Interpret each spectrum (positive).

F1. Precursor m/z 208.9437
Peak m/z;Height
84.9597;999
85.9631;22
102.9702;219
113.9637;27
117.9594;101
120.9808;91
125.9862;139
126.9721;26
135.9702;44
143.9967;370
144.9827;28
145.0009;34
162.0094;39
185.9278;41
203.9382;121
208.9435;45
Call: Likely inorganic or metal-containing ion. Estimated probability 0.80. tR 7.9 min.

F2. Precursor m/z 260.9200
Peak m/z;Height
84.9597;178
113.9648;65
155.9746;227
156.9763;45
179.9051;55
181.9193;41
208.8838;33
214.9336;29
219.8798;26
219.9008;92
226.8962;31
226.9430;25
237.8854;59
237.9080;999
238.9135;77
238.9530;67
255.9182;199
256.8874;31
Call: Likely inorganic or metal-containing ion. Estimated probability 0.80. tR 7.9 min.

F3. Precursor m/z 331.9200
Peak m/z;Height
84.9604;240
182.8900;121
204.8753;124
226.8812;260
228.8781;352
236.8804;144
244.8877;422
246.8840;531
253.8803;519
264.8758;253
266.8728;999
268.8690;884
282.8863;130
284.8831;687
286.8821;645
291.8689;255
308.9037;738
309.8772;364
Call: Likely inorganic or metal-containing ion. This scan alone may not settle the call. Estimated probability 0.71. tR 7.9 min.

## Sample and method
Source: Homo sapiens
Mass spectrometer: Q Exactive
Preparation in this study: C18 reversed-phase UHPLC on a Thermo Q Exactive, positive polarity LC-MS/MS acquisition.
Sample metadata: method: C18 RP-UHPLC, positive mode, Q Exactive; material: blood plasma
Study: ONR HumanStudy
Keywords: Sleep
